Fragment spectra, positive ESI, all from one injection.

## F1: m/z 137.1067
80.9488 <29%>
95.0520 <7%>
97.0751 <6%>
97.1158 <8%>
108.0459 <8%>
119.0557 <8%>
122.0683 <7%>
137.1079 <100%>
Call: Best ion formula, uncertain: C8H13N2+. This scan alone may not settle the call. RT 9.4 min.

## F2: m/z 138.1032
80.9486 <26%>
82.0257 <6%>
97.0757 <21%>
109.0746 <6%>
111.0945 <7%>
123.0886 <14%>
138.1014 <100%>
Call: Best ion formula, uncertain: C7H12N3+. RT 9.4 min.

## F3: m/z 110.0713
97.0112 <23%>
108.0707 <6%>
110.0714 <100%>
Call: Best ion formula, uncertain: C5H8N3+. This scan alone may not settle the call. RT 9.6 min.

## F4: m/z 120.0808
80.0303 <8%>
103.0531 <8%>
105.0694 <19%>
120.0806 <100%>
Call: The ion is C8H10N+. This scan alone may not settle the call. RT 9.6 min.

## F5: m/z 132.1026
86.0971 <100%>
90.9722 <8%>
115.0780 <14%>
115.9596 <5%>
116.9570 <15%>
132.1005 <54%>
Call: Precursor loses CH2O2 to 86.0971. Fragments with one fitting formula: 86.0971 C5H12N+. Commonly read as 86.0971 (leucine or isoleucine immonium), though other structures fit. Formula candidates: C6H14NO2+ (44% of fragment height). The first would be C6H13NO2 as [M+H]+. RT 9.6 min.

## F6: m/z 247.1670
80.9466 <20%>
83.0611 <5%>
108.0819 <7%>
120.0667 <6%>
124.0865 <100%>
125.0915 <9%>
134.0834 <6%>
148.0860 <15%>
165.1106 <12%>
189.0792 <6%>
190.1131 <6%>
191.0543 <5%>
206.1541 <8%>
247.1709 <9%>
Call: The ion is C12H19N6+. This scan alone may not settle the call. Confidence 0.97. RT 9.7 min.
Assigned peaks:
  m/z 83.0611 C4H7N2+ (loss of C8H12N4)
  m/z 108.0819 C7H10N+ (loss of C5H9N5)
  m/z 124.0865 C6H10N3+ (loss of C6H9N3)

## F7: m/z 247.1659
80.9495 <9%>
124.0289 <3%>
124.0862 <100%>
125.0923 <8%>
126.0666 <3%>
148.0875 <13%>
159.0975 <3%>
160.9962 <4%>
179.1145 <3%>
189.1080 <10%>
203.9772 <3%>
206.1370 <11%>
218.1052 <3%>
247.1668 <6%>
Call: Best ion formula, uncertain: C12H19N6+. This scan alone may not settle the call. Confidence 0.87. RT 9.7 min.
Assigned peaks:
  m/z 124.0862 C6H10N3+ (loss of C6H9N3)
  m/z 148.0875 C8H10N3+ (loss of C4H9N3)
  m/z 247.1668 C12H19N6+ precursor

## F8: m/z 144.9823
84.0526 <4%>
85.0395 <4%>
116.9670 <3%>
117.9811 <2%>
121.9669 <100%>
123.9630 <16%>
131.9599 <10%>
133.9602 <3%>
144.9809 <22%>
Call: Reads as inorganic or metal-containing ion. Confidence 0.80. RT 9.8 min.

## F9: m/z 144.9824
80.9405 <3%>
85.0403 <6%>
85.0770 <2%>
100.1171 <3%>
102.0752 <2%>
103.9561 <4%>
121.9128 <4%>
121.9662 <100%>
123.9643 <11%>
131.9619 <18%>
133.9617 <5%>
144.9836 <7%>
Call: Reads as inorganic or metal-containing ion. Confidence 0.80. RT 9.8 min.

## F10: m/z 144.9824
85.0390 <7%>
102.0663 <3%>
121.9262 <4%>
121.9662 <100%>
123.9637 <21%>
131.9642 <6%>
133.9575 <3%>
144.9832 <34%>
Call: Reads as inorganic or metal-containing ion. Confidence 0.80. RT 9.8 min.

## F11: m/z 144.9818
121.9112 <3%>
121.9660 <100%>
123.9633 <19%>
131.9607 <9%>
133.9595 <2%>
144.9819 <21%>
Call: Reads as inorganic or metal-containing ion. Confidence 0.80. RT 9.9 min.

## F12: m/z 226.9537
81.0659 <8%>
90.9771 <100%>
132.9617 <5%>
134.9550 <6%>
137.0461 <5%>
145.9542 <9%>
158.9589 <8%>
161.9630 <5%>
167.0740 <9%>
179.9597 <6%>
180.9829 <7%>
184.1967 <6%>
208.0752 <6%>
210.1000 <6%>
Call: Likely salt cluster ion: C3H3O6Na4+. This scan alone may not settle the call. Confidence 0.94. RT 9.9 min.

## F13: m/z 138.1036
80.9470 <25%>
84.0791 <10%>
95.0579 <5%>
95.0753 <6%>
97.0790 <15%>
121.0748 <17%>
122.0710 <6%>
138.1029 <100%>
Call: Best ion formula, uncertain: C7H12N3+. This scan alone may not settle the call. RT 9.9 min.

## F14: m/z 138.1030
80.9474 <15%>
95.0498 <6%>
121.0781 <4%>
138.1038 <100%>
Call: Likely formula C7H11N3 ([M+H]+, ion C7H12N3+). RT 9.9 min.

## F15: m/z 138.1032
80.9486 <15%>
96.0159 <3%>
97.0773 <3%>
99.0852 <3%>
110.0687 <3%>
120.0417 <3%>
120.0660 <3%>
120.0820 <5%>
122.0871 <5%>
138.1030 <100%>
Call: The ion is C7H12N3+. This scan alone may not settle the call. RT 9.9 min.

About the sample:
Sample origin: Escherichia coli
Instrument: maXis 4G
Preparation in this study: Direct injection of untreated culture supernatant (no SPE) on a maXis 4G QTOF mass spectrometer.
Method: direct injection, maXis 4G
Extract: untreated, no SPE
Material: culture supernatant
Setting: American Gut bloom isolates
Study: AMG Bloom Attack untreated supernatant
